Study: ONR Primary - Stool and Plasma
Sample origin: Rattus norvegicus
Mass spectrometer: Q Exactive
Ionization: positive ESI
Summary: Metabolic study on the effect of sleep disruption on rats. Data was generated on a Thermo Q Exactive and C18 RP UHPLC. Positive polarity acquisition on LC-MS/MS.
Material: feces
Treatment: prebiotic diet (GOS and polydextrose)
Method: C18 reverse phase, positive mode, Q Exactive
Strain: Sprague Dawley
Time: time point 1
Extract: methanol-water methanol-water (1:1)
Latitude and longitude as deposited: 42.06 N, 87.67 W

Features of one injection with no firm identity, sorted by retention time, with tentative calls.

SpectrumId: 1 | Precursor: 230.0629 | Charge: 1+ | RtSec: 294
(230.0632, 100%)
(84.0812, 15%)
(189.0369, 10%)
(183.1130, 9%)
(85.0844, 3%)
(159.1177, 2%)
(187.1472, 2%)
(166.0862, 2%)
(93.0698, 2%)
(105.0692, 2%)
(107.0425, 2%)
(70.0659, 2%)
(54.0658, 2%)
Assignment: Not annotated.

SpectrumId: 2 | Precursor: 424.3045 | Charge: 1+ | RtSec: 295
(389.2686, 100%) <C24H37O4+ (H2O + NH3 lost)>
(353.2473, 39%) <C24H33O2+ (H9NO3 lost)>
(371.2576, 33%) <C24H35O3+ (2 H2O + NH3 lost)>
(335.2365, 22%) <C24H31O+ (H11NO4 lost)>
(159.1169, 19%) <C12H15+>
(107.0859, 19%) <C8H11+>
(145.1012, 18%) <C11H13+>
(121.1013, 17%) <C9H13+>
(133.1007, 17%) <C10H13+>
(147.1166, 17%) <C11H15+>
(95.0860, 15%) <C7H11+>
(109.1016, 15%) <C8H13+>
(161.1326, 14%) <C12H17+>
(81.0705, 13%) <C6H9+>
Assignment: Likely CC(CCC(=O)O)C1CCC2C3C(=O)C(O)C4CC(O)CCC4(C)C3CCC12C or a close isomer (C24H38O5, [M+NH4]+). Class: Steroids and steroid derivatives.
Structure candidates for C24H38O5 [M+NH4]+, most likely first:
- CC(CCC(=O)O)C1CCC2C3C(=O)C(O)C4CC(O)CCC4(C)C3CCC12C, p=0.14
- other, p=0.86

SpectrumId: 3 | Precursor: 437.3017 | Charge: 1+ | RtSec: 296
(204.1746, 100%) <C14H22N+>
(267.2063, 84%) <C15H27N2O2+>
(437.3012, 56%) <C24H41N2O5+ (precursor)>
(276.1955, 35%) <C17H26NO2+>
(159.1167, 24%) <C12H15+>
(97.1015, 17%) <C7H13+>
(339.2280, 17%) <C18H31N2O4+ (C6H10O lost)>
(125.0963, 16%) <C8H13O+>
(187.1482, 15%) <C14H19+>
(119.0855, 11%) <C9H11+>
(419.2898, 10%) <C24H39N2O4+ (H2O lost)>
(107.0858, 10%) <C8H11+>
(84.0814, 10%) <C5H10N+>
(175.1481, 10%) <C13H19+>
Assignment: Ion formula probably C24H41N2O5+.

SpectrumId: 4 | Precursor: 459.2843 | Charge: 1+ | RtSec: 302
(459.2833, 100%) <C26H39N2O5+ (precursor)>
(400.2467, 20%)
(95.0859, 9%) <C7H11+>
(107.0859, 8%) <C8H11+>
(133.1014, 8%) <C10H13+>
(187.1481, 8%) <C14H19+>
(81.0706, 7%) <C6H9+>
(347.1600, 6%) <C18H23N2O5+>
(147.1166, 6%) <C11H15+>
(121.1011, 6%) <C9H13+>
(119.0861, 5%) <C9H11+>
(441.3390, 5%)
(109.1015, 5%) <C8H13+>
(403.2250, 5%)
Assignment: Ion formula probably C26H39N2O5+.

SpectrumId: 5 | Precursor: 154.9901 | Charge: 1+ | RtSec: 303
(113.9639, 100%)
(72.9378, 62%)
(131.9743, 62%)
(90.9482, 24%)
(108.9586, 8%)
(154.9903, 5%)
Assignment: Reads as inorganic or metal-containing ion.

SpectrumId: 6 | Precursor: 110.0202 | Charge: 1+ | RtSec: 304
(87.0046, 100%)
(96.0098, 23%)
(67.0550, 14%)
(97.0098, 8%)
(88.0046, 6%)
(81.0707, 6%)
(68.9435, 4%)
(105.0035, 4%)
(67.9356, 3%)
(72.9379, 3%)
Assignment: Reads as magnesium adduct ion (MgC2H4N3O+). A better scan would help confirm this.

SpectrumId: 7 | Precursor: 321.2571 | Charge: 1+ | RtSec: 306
(321.2574, 100%) <C24H33+ (precursor)>
(159.1164, 11%) <C12H15+>
(265.1952, 9%) <C20H25+ (C4H8 lost)>
(211.1483, 7%) <C16H19+>
(145.1012, 7%) <C11H13+>
(81.0704, 6%) <C6H9+>
(109.1013, 6%) <C8H13+>
(95.0860, 5%) <C7H11+>
(173.1319, 5%) <C13H17+>
(251.1787, 5%)
(131.0858, 5%) <C10H11+>
(225.1637, 5%) <C17H21+ (C7H12 lost)>
(105.0702, 5%) <C8H9+>
(279.2100, 4%)
Assignment: Ion formula probably C24H33+. A better scan would help confirm this.
Structure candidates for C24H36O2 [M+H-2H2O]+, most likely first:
- CC12CCC(O)CC1=CC(O)C1C2CCC2(C)C(C3=CCCC3)CCC12, p=0.26
- CC#CC(C)(O)C1CCC2C3CC=C4CC(O)CCC4(C)C3CCC21C, p=0.05
- CC12CCC(C3=CCCC3)CC1=CC(O)C1C2CCC2(C)C(O)CCC12, p=0.05
- C=CCC1(O)CC2C3CC=C4CC(O)CCC4(C)C3CCC2(C)C1=CC, p=0.03
- other, p=0.61

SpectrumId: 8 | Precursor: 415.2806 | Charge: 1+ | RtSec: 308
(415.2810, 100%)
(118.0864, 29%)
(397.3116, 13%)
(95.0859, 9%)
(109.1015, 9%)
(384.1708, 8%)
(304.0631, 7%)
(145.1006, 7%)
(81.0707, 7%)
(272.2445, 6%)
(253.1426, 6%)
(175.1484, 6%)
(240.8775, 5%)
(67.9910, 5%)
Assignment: Ion formula C24H40NaO4+; adduct and structure open. A better scan would help confirm this.

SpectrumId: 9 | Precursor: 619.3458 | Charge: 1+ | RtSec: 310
(315.1677, 100%)
(202.0838, 85%) <C10H13NNaO2+>
(327.1678, 22%)
(148.0732, 22%) <C7H11NNaO+>
(316.1708, 8%)
(203.0873, 4%)
(619.3457, 3%) <C33H48N4NaO6+ (precursor)>
Assignment: Likely Stercobilinogen, CCC1C(=O)NC(Cc2[nH]c(Cc3[nH]c(CC4NC(=O)C(C)C4CC)c(C)c3CCC(=O)O)c(CCC(=O)O)c2C)C1C (C33H48N4O6, [M+Na]+).
Structure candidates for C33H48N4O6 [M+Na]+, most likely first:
- Stercobilinogen, CCC1C(=O)NC(Cc2[nH]c(Cc3[nH]c(CC4NC(=O)C(C)C4CC)c(C)c3CCC(=O)O)c(CCC(=O)O)c2C)C1C, p=0.77
- other, p=0.23

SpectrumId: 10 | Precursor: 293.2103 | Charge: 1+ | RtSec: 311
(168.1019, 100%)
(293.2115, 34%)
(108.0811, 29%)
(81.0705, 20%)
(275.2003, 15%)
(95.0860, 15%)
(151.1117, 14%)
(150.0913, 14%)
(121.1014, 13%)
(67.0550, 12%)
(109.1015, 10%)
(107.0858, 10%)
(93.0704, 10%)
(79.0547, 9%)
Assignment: Ion formula C18H29O3+; adduct and structure open.

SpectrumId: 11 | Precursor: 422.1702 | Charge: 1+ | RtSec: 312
(263.0814, 100%) <C16H11N2O2+>
(309.0872, 84%) <C17H13N2O4+>
(281.0918, 56%) <C16H13N2O3+>
(422.1718, 48%) <C23H24N3O5+ (precursor)>
(95.0860, 16%) <C7H11+>
(114.0915, 15%) <C6H12NO+>
(121.1014, 13%) <C9H13+>
(403.2950, 12%)
(109.1015, 11%) <C8H13+>
(376.1661, 11%) <C22H22N3O3+ (CH2O2 lost)>
(81.0704, 11%) <C6H9+>
(173.1324, 10%) <C13H17+>
(133.1016, 10%) <C10H13+>
(185.1330, 10%) <C14H17+>
Assignment: Likely formula C23H23N3O5 ([M+H]+, ion C23H24N3O5+).

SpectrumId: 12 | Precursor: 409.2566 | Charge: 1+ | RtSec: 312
(409.2570, 100%) <C23H37O6+ (precursor)>
(95.0861, 13%) <C7H11+>
(109.1016, 13%) <C8H13+>
(159.1168, 9%) <C12H15+>
(81.0705, 9%) <C6H9+>
(161.1323, 9%) <C12H17+>
(121.1014, 8%) <C9H13+>
(107.0857, 7%) <C8H11+>
(69.0706, 7%) <C5H9+>
(217.0686, 7%)
(119.0856, 7%) <C9H11+>
(173.1321, 6%) <C13H17+>
(319.1520, 6%)
(333.3609, 6%)
Assignment: Ion formula probably C23H37O6+. Another ion of the same compound would help confirm this.

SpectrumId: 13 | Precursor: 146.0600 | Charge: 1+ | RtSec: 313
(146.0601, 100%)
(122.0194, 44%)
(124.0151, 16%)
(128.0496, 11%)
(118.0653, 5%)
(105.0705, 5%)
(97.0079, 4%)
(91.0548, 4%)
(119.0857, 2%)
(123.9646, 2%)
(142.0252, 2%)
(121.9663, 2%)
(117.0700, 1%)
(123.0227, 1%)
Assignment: Ion formula C9H8NO+; adduct and structure open.

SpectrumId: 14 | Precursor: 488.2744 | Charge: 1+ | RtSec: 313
(116.0708, 100%) <C5H10NO2+>
(86.0970, 100%) <C5H12N+>
(70.0658, 23%) <C4H8N+>
(69.0705, 4%) <C5H9+>
(232.1330, 4%)
(189.1619, 4%)
(107.0859, 3%)
(159.1175, 3%)
(457.3971, 3%)
Assignment: Likely formula C26H37N3O6 ([M+H]+, ion C26H38N3O6+). Class: Carboxylic acids and derivatives.
Structure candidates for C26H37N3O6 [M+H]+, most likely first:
- CCC(C)C(NC(=O)C(=O)Cc1ccccc1)C(=O)NC(C(=O)N1CCCC1C(=O)O)C(C)CC (in silico), p=0.09
- CCC(C)C(NC(=O)C(CC(C)C)NC(=O)C(=O)Cc1ccccc1)C(=O)N1CCCC1C(=O)O (in silico), p=0.03
- other, p=0.88

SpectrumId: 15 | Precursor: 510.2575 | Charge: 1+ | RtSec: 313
(510.2574, 100%) <C26H37N3NaO6+ (precursor)>
(70.0658, 34%) <C4H8N+>
(413.2047, 27%) <C21H30N2NaO5+ (C5H7NO lost)>
(138.0527, 19%) <C5H9NNaO2+>
(300.1209, 19%) <C15H19NNaO4+>
(81.0704, 15%) <C6H9+>
(254.1153, 13%) <C14H17NNaO2+>
(367.1979, 9%)
(185.0916, 6%) <C8H13N2O3+>
(306.1093, 5%)
(157.0979, 5%) <C7H13N2O2+>
(85.0737, 5%)
(110.0377, 5%)
(75.9102, 4%)
Assignment: Likely formula C26H37N3O6 ([M+Na]+, ion C26H37N3NaO6+).

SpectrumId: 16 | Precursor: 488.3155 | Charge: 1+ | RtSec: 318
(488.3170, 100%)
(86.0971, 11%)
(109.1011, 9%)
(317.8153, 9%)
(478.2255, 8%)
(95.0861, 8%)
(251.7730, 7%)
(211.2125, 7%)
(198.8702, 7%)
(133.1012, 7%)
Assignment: Ion formula probably C32H42NO3+.

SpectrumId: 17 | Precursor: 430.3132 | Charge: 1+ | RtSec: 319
(75.0269, 100%) <C3H7S+>
(430.3141, 43%) <C27H44NOS+ (precursor)>
(92.0533, 30%) <C3H10NS+>
(161.1323, 14%) <C12H17+>
(175.1482, 14%) <C13H19+>
(81.0706, 14%) <C6H9+>
(201.1641, 11%) <C15H21+>
(339.2687, 10%) <C24H35O+ (C3H9NS lost)>
(174.0941, 10%) <C8H16NOS+>
(95.0858, 10%) <C7H11+>
(149.1325, 9%) <C11H17+>
(321.2578, 8%) <C24H33+>
(159.1166, 8%) <C12H15+>
(119.0856, 7%) <C9H11+>
Assignment: Likely formula C27H47NO3S ([M+H-2H2O]+, ion C27H44NOS+).
Structure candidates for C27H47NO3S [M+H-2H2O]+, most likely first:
- CSCCNC(=O)CCC(C)C1CCC2C3C(O)CC4CC(O)CCC4(C)C3CCC12C, p=0.24
- CSCCNC(=O)CCC(C)C1CCC2C3CC(O)C4CC(O)CCC4(C)C3CCC12C (in silico), p=0.11
- CSCCNC(=O)CCC(C)C1CCC2C3CCC4CC(O)CCC4(C)C3CC(O)C12C, p=0.04
- other, p=0.61

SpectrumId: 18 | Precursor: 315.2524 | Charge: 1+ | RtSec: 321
(279.2316, 100%) <C18H31O2+ (2 H2O lost)>
(95.0861, 58%) <C7H11+>
(81.0705, 57%) <C6H9+>
(109.1015, 40%) <C8H13+>
(261.2214, 40%) <C18H29O+ (3 H2O lost)>
(121.1013, 31%) <C9H13+>
(67.0549, 28%) <C5H7+>
(123.1172, 22%) <C9H15+>
(135.1169, 19%) <C10H15+>
(93.0704, 17%) <C7H9+>
(69.0706, 17%) <C5H9+>
(297.2411, 15%)
(243.2115, 12%) <C18H27+ (H8O4 lost)>
(107.0856, 11%) <C8H11+>
Assignment: Likely formula C18H34O4 ([M+H]+, ion C18H35O4+).
Structure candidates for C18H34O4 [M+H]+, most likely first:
- 18-hydroxy-(9,10)-epoxy-octadecanoate, O=C(O)CCCCCCCC1OC1CCCCCCCCO, p=0.10
- other, p=0.90

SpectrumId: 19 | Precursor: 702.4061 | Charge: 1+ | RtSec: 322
(333.1807, 100%) <C18H25N2O4+>
(287.1753, 16%) <C17H23N2O2+>
(86.0970, 15%) <C5H12N+>
(116.0709, 10%) <C5H10NO2+>
(334.1838, 10%)
(474.2596, 6%) <C25H36N3O6+>
(58.0659, 6%) <C3H8N+>
(229.1547, 5%) <C11H21N2O3+>
(158.1177, 5%) <C8H16NO2+>
(243.1495, 4%) <C15H19N2O+>
(169.1334, 4%)
(174.0914, 3%)
Assignment: Likely formula C36H55N5O9 ([M+H]+, ion C36H56N5O9+). Class: Carboxylic acids and derivatives.

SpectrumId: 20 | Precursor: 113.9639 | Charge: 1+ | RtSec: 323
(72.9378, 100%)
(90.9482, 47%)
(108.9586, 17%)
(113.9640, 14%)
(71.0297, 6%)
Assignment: Reads as iron adduct ion (FeC2H4NO+).

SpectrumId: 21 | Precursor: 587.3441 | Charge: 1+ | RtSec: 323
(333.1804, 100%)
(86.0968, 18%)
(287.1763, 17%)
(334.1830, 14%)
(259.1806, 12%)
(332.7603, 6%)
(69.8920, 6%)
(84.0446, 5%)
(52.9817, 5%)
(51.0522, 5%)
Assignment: By mass alone: 86.0968 C5H12N+, 84.0446 C4H6NO+.

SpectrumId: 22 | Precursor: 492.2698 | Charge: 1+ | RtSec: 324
(333.1806, 100%) <C18H25N2O4+>
(174.0913, 24%) <C11H12NO+>
(58.0659, 21%) <C3H8N+>
(287.1755, 19%) <C17H23N2O2+>
(289.1546, 18%) <C16H21N2O3+>
(86.0970, 15%) <C5H12N+>
(243.1491, 14%) <C15H19N2O+>
(334.1836, 12%)
(158.1175, 11%) <C8H16NO2+>
(169.1335, 10%) <C9H17N2O+>
(91.0546, 8%) <C7H7+>
(132.1018, 7%) <C6H14NO2+>
(259.1808, 7%) <C16H23N2O+>
(492.2721, 5%) <C25H38N3O7+ (precursor)>
Assignment: Ion formula probably C25H38N3O7+.

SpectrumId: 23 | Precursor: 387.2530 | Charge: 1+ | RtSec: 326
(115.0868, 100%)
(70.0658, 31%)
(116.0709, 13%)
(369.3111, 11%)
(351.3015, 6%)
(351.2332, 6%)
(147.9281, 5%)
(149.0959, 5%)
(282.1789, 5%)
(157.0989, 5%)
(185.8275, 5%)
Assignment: By mass alone: 149.0959 C10H13O+, 116.0709 C5H10NO2+, 115.0868 C5H11N2O+.

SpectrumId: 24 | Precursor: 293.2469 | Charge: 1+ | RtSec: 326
(95.0860, 100%) <C7H11+>
(81.0705, 93%) <C6H9+>
(67.0550, 62%) <C5H7+>
(109.1014, 43%) <C8H13+>
(151.1119, 30%) <C10H15O+>
(123.1167, 28%) <C9H15+>
(121.1013, 21%) <C9H13+>
(93.0703, 19%) <C7H9+>
(135.1167, 18%) <C10H15+>
(173.1321, 17%)
(69.0706, 17%) <C5H9+>
(261.2212, 16%) <C18H29O+ (CH4O lost)>
(137.0961, 16%) <C9H13O+>
(107.0859, 16%) <C8H11+>
Assignment: A weak lead: FA 18:3 methyl ester, C19H32O2, [M+H]+.

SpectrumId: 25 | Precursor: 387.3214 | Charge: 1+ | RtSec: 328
(115.0868, 100%) <C5H11N2O+>
(70.0658, 31%) <C4H8N+>
(116.0709, 11%) <C5H10NO2+>
(351.3016, 9%) <C21H39N2O2+ (2 H2O lost)>
(369.3108, 6%) <C21H41N2O3+ (H2O lost)>
(168.2112, 4%)
Assignment: [M+H]+ of C21H42N2O4; a weak lead is 3-hydroxyhexadecanoyl ornithine, CCCCCCCCCCCCCC(O)CC(=O)NC(CCCN)C(=O)O or something close to it. Class: Carboxylic acids and derivatives.
Structure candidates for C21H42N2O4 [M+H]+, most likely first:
- 3-hydroxyhexadecanoyl ornithine, CCCCCCCCCCCCCC(O)CC(=O)NC(CCCN)C(=O)O, p=0.56
- other, p=0.44

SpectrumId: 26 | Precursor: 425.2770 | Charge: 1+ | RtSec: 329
(425.2778, 100%) <C21H42KN2O4+ (precursor)>
(285.2425, 13%) <C17H33O3+>
(95.0860, 6%) <C7H11+>
(109.1014, 4%) <C8H13+>
(107.0858, 4%) <C8H11+>
(119.0860, 4%) <C9H11+>
(81.0705, 4%) <C6H9+>
(161.1331, 3%) <C12H17+>
(175.1478, 3%) <C13H19+>
(159.1170, 3%) <C12H15+>
(173.1326, 3%) <C13H17+>
(121.1016, 3%) <C9H13+>
(133.1013, 3%) <C10H13+>
(189.1635, 3%) <C14H21+>
Assignment: [M+K]+ of C21H42N2O4; a weak lead is 3-hydroxyhexadecanoyl ornithine, CCCCCCCCCCCCCC(O)CC(=O)NC(CCCN)C(=O)O or something close to it. Class: Carboxylic acids and derivatives. Another ion of the same compound would help confirm this.

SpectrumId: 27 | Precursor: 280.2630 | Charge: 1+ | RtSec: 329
(280.2632, 100%) <C18H34NO+ (precursor)>
(81.0706, 32%) <C6H9+>
(95.0859, 32%) <C7H11+>
(67.0550, 27%) <C5H7+>
(69.0706, 20%) <C5H9+>
(250.2536, 18%) <C17H32N+ (CH2O lost)>
(55.0550, 11%) <C4H7+>
(83.0861, 11%) <C6H11+>
(97.1018, 10%) <C7H13+>
(56.0503, 9%) <C3H6N+>
(93.0703, 8%) <C7H9+>
(109.1015, 7%) <C8H13+>
(79.0549, 6%) <C6H7+>
(121.1019, 6%) <C9H13+>
Assignment: A weak lead: SPB 18:2;O2, C18H35NO2, [M+H-H2O]+.

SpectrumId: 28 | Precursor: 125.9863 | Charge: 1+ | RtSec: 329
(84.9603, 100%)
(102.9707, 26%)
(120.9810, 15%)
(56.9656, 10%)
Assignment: Reads as calcium adduct ion (CaC3H4NO2+).

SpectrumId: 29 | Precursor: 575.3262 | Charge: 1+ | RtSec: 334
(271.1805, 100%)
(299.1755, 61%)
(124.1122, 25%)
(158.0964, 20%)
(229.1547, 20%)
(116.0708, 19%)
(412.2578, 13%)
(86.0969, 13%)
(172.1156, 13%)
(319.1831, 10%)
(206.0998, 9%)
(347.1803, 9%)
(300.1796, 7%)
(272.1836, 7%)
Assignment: By mass alone: 158.0964 C11H12N+, 124.1122 C8H14N+, 116.0708 C5H10NO2+, 86.0969 C5H12N+.
